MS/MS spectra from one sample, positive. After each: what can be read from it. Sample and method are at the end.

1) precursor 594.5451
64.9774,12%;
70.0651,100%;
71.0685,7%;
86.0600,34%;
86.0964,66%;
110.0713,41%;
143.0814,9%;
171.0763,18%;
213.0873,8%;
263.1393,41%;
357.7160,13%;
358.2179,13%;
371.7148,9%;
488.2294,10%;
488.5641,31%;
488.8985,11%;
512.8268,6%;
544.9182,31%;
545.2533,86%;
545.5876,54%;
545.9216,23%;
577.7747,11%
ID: Fragments with one fitting formula: 171.0763 C7H11N2O3+, 143.0814 C6H11N2O2+, 110.0713 C5H8N3+, 86.0964 C5H12N+, 86.0600 C4H8NO+, 70.0651 C4H8N+. No formula scored well. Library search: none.

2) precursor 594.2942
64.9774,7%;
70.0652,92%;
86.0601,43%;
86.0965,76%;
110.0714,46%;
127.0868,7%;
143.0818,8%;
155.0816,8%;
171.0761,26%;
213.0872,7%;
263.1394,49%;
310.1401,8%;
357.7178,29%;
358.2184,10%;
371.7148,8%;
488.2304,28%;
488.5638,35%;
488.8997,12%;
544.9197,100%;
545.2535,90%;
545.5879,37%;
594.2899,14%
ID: Fragments with one fitting formula: 171.0761 C7H11N2O3+, 155.0816 C7H11N2O2+, 143.0818 C6H11N2O2+, 127.0868 C6H11N2O+, 110.0714 C5H8N3+, 86.0965 C5H12N+, 86.0601 C4H8NO+, 70.0652 C4H8N+. No formula scored well. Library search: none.

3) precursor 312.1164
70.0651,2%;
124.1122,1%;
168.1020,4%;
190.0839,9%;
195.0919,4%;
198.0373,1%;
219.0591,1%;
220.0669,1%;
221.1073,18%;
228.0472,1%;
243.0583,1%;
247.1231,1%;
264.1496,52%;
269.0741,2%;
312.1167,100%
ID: Likely 6-piperazin-1-ylbenzo[b][1,4]benzothiazepine 11-oxide, O=S1c2ccccc2N=C(N2CCNCC2)c2ccccc21 (C17H17N3OS, [M+H]+).
Candidates for C17H17N3OS [M+H]+, with the chance of each: 75% 6-piperazin-1-ylbenzo[b][1,4]benzothiazepine 11-oxide, O=S1c2ccccc2N=C(N2CCNCC2)c2ccccc21 | 25% other
Assigned peaks: 70.0651 C4H8N+ | 195.0919 C13H11N2+ loss of C4H7NOS | 221.1073 C15H13N2+ loss of C2H5NOS | 264.1496 C17H18N3+ loss of OS | 312.1167 C17H18N3OS+ precursor

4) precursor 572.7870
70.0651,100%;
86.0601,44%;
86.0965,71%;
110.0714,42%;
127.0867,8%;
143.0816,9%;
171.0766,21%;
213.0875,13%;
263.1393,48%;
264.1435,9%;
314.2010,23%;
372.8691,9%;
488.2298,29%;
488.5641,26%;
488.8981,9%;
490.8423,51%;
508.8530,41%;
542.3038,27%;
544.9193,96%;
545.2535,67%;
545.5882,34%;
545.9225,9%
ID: Fragments with one fitting formula: 171.0766 C7H11N2O3+, 143.0816 C6H11N2O2+, 127.0867 C6H11N2O+, 110.0714 C5H8N3+, 86.0965 C5H12N+, 86.0601 C4H8NO+, 70.0651 C4H8N+. No formula scored well. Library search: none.

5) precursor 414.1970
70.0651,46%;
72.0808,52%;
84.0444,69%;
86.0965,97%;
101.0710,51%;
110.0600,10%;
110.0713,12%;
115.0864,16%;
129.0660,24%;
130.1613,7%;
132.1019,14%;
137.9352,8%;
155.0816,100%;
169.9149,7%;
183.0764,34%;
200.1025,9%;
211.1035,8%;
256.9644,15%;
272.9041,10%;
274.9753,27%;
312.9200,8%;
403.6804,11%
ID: Fragments with one fitting formula: 155.0816 C7H11N2O2+, 132.1019 C6H14NO2+, 129.0660 C5H9N2O2+, 115.0864 C5H11N2O+, 110.0713 C5H8N3+, 110.0600 C6H8NO+, 101.0710 C4H9N2O+, 86.0965 C5H12N+, 84.0444 C4H6NO+, 72.0808 C4H10N+, 70.0651 C4H8N+. No formula scored well. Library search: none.

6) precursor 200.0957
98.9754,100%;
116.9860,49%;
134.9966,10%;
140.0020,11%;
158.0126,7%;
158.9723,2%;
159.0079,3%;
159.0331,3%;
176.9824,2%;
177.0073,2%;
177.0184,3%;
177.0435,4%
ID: Reads as calcium adduct ion (CaC8H18NO2+).

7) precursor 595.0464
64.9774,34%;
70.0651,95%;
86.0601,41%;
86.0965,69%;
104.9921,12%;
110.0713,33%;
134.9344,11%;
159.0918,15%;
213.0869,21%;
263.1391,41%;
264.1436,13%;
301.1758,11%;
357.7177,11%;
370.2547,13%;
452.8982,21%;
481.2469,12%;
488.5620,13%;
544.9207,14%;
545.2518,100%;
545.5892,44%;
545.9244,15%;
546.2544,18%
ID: Fragments with one fitting formula: 159.0918 C10H11N2+, 110.0713 C5H8N3+, 86.0965 C5H12N+, 86.0601 C4H8NO+, 70.0651 C4H8N+. No formula scored well. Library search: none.

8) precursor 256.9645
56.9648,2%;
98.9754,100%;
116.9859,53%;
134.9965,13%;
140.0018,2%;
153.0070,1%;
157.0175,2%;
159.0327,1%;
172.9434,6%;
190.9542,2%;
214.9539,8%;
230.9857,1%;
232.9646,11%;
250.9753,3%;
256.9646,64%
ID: Reads as inorganic or metal-containing ion.
